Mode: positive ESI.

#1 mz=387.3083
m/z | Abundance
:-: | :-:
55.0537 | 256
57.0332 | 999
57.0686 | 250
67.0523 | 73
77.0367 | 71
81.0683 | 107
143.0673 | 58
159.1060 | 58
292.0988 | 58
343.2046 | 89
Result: C22H43O5+; most likely C22H42O5 as [M+H]+. No structure assigned. This scan alone may not settle the call. Retention 2.7 min.
Fragment ions: 81.0683 = C6H9+; 77.0367 = C6H5+; 57.0686 = C4H9+; 57.0332 = C3H5O+; 55.0537 = C4H7+

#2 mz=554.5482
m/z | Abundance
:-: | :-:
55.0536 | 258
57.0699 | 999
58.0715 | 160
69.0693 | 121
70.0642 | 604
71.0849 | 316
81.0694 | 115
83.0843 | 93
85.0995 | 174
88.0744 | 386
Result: Ion formula probably C35H72NO3+. Retention 2.8 min.
Fragment ions: 85.0995 = C6H13+; 83.0843 = C6H11+; 81.0694 = C6H9+; 71.0849 = C5H11+; 69.0693 = C5H9+; 57.0699 = C4H9+; 55.0536 = C4H7+

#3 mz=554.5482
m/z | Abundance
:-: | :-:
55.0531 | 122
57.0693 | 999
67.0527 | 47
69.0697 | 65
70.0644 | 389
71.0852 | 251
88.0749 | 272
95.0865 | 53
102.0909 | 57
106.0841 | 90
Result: Ion formula probably C35H72NO3+. Retention 2.6 min.
Fragment ions: 95.0865 = C7H11+; 71.0852 = C5H11+; 69.0697 = C5H9+; 67.0527 = C5H7+; 57.0693 = C4H9+; 55.0531 = C4H7+

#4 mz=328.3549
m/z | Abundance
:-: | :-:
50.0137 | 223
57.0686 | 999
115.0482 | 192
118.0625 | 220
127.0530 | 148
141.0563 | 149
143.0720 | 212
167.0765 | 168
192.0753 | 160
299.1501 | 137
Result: Small ions: 115.0482 C4H7N2O2+, 57.0686 C4H9+. Candidate ion formulas, none certain: C21H46NO+ (39% of fragment height). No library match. Retention 2.8 min.

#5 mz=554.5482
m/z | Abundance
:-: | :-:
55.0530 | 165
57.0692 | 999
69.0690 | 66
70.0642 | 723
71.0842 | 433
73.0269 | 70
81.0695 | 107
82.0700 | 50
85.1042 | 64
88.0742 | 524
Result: Ion formula probably C35H72NO3+. Retention 2.6 min.
Fragment ions: 81.0695 = C6H9+; 73.0269 = C3H5O2+; 71.0842 = C5H11+; 69.0690 = C5H9+; 57.0692 = C4H9+; 55.0530 = C4H7+

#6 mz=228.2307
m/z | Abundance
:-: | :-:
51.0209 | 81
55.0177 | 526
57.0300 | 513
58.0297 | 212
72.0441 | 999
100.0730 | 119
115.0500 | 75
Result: C14H30NO+; most likely C14H29NO as [M+H]+. No structure assigned. This scan alone may not settle the call. Retention 2.7 min.
Fragment ions: 72.0441 = C3H6NO+; 58.0297 = C2H4NO+; 55.0177 = C3H3O+
Possible structures for C14H29NO [M+H]+ (probability): Tetradecanamide, CCCCCCCCCCCCCC(N)=O (16%); NN-Dimethyllauramide, CCCCCCCCCCCC(=O)N(C)C (3%); none of these (81%)

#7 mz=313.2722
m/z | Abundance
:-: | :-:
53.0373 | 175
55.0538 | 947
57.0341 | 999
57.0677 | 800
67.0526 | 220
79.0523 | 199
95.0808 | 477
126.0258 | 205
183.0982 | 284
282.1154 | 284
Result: The ion is C19H37O3+. This scan alone may not settle the call. Some main peaks are unassigned, so the spectrum may be mixed. Retention 2.8 min.

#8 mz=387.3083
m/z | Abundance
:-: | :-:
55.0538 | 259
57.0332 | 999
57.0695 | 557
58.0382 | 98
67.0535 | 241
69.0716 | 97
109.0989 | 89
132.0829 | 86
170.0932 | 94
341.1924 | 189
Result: C22H43O5+; most likely C22H42O5 as [M+H]+. No structure assigned. This scan alone may not settle the call. Retention 2.7 min.
Fragment ions: 67.0535 = C5H7+; 57.0695 = C4H9+; 57.0332 = C3H5O+; 55.0538 = C4H7+

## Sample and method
Species: Antarctic bacteria
Mass spectrometer: Agilent QTOF
Medium: YES
Data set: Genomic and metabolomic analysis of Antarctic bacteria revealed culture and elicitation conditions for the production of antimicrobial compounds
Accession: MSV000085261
